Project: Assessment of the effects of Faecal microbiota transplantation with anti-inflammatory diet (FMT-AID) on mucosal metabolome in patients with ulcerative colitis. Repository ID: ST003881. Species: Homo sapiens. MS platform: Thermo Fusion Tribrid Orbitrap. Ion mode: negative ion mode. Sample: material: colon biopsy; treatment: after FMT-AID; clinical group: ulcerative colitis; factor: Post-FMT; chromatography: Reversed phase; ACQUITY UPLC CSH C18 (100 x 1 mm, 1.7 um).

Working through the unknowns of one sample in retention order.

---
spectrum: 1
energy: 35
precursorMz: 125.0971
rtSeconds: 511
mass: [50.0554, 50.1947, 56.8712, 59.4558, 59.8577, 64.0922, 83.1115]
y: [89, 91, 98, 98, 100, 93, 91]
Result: Ion formula probably C8H13O-. Possibly formed in the source. Much of the strong signal is not assigned to this ion.

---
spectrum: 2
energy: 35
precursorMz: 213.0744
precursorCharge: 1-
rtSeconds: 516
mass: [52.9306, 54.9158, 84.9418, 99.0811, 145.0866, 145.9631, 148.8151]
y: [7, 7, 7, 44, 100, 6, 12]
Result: No confident match or formula.

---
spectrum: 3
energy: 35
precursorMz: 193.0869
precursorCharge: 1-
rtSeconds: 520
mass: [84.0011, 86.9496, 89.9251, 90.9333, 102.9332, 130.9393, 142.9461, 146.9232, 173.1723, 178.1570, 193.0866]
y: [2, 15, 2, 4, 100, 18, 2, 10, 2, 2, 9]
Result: Ion formula probably C11H13O3-. Another ion of the same compound would help confirm this. Much of the strong signal is not assigned to this ion. The spectrum may be mixed.

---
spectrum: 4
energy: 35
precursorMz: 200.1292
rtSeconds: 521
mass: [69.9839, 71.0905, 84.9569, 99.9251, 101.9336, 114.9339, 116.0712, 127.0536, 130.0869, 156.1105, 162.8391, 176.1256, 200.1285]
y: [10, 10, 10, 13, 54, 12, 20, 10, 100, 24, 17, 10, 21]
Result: Assigned ions: 130.0869 C6H12NO2-, 116.0712 C5H10NO2-. Ion formula probably C10H18NO3-. Much of the strong signal is not assigned to this ion.

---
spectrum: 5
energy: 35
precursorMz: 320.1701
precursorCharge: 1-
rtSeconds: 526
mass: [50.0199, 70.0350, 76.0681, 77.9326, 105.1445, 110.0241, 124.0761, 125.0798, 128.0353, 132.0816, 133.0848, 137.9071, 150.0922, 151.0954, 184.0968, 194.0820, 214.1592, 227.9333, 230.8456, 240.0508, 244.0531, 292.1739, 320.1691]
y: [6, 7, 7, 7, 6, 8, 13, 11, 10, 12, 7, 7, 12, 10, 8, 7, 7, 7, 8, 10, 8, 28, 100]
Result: The ion is C17H23N2O4-. The selected precursor is its M+1 isotope peak.

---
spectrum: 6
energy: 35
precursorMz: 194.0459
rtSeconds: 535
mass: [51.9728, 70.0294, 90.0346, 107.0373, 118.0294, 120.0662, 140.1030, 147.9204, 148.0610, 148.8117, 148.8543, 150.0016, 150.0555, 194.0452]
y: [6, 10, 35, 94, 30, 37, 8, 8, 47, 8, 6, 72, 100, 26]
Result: Precursor loses CO2 to 150.0555.

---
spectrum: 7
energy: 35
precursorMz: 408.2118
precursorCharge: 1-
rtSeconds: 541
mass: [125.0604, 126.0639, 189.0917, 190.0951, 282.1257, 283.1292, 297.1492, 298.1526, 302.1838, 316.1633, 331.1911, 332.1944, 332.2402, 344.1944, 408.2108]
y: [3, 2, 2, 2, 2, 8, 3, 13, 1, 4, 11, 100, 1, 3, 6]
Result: The ion is C22H31O7-. The selected precursor is its M+1 isotope peak.

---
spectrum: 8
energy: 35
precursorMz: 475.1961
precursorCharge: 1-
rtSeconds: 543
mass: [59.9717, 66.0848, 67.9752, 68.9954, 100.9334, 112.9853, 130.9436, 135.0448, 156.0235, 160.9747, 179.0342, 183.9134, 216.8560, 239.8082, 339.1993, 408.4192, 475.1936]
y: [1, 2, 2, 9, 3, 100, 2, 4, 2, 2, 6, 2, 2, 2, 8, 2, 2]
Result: Ion formula probably C23H32NaO9-. Another ion of the same compound would help confirm this. (p = 0.82)

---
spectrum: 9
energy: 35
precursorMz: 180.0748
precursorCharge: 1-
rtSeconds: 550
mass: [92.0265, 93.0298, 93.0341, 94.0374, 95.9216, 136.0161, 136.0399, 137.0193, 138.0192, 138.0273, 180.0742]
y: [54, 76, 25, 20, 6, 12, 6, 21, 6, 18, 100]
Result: Ion formula probably C10H11O3-. The selected precursor is its M+1 isotope peak.

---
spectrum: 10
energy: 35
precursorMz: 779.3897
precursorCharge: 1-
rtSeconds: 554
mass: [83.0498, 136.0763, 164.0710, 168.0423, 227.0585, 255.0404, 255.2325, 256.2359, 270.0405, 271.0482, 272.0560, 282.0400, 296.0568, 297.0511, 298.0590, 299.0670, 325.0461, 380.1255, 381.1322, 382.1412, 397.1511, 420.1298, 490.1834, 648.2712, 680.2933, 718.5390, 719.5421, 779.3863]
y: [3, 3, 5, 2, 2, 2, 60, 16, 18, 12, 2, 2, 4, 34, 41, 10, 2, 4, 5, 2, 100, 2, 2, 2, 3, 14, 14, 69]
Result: Ion formula probably C41H55N4O11-. (p = 0.68).
Candidates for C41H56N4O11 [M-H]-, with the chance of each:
  25-O-Desacetyl rifabutin, COC1C=COC2(C)Oc3c(C)c(O)c4c(O)c(c(C=NN5CCN(C)CC5)c(O)c4c3C2=O)NC(=O)C(C)=CC=CC(C)C(O)C(C)C(O)C(C)C(O)C1C, p=0.43
  something else, p=0.57

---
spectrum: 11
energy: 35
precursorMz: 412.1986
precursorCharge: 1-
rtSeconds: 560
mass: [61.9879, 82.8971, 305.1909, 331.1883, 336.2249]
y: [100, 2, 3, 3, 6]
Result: Ion formula probably C20H30NO8-. (p = 0.68)

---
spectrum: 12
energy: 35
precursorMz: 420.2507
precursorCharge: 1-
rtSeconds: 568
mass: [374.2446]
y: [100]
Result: The ion is C22H34N3O5-. Class: Benzene and substituted derivatives. A better scan would help confirm this. (p = 0.96)

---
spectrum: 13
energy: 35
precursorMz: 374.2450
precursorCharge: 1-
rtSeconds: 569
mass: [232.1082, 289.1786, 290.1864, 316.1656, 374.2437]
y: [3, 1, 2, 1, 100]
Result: Main product ions: 290.1864 C16H24N3O2-, 232.1082 C12H14N3O2-. Tentatively CC(C)(C)C(=O)Nc1cc(NC(=O)C(C)(C)C)cc(NC(=O)C(C)(C)C)c1 (C21H33N3O3, [M-H]-). Class: Benzene and substituted derivatives. (p = 0.65).
Candidates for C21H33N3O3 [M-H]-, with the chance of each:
  CC(C)(C)C(=O)Nc1cc(NC(=O)C(C)(C)C)cc(NC(=O)C(C)(C)C)c1, p=0.65
  CC(C)(C)C(=O)Nc1ccc(NC(=O)C(C)(C)C)c(NC(=O)C(C)(C)C)c1, p=0.03
  something else, p=0.32

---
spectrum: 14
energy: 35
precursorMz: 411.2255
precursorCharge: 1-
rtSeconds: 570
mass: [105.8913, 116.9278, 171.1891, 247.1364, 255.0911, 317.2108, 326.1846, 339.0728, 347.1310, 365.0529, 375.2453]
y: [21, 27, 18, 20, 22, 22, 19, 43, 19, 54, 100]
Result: Ion formula probably C21H33ClN3O3-. The selected precursor is its M+1 isotope peak.

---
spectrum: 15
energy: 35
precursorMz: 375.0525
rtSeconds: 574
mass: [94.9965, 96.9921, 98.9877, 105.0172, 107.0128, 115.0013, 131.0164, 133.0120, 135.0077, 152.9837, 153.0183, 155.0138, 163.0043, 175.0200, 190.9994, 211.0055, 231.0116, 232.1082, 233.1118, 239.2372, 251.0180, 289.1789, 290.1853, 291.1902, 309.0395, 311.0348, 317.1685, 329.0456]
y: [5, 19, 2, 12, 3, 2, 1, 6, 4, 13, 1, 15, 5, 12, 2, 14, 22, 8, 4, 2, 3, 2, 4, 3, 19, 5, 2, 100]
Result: Precursor loses CH2O2 to 329.0456.

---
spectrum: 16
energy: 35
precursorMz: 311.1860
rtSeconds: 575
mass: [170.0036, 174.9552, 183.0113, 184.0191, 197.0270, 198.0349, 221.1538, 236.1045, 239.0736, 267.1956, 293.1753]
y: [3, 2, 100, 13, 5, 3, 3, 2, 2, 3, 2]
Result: Ion formula probably C17H27O5-. Another ion of the same compound would help confirm this. The spectrum may be mixed.

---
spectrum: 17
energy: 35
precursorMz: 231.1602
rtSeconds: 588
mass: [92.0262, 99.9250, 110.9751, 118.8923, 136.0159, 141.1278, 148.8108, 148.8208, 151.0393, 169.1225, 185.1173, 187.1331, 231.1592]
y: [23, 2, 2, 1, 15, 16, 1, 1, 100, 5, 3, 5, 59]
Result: Fragment formulas: 187.1331 C10H19O3-, 169.1225 C10H17O2-, 141.1278 C9H17O-. Ion formula probably C12H23O4-. Much of the strong signal is not assigned to this ion.

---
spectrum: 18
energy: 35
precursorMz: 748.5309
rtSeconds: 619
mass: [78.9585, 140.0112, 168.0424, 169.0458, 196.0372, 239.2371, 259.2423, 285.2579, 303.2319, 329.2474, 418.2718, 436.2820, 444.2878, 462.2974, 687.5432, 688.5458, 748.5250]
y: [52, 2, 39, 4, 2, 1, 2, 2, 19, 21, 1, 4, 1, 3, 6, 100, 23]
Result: The ion is C43H75NO7P-. Class: Glycerophospholipids. (p = 0.99) The spectrum may be mixed.

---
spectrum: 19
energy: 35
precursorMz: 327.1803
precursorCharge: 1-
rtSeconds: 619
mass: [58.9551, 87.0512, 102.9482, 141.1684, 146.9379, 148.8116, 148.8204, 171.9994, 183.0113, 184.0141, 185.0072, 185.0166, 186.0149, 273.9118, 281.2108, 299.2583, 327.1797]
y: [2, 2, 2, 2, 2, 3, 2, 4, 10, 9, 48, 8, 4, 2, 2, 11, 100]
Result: Ion formula probably C18H29O3S-. The selected precursor is its M+2 isotope peak.
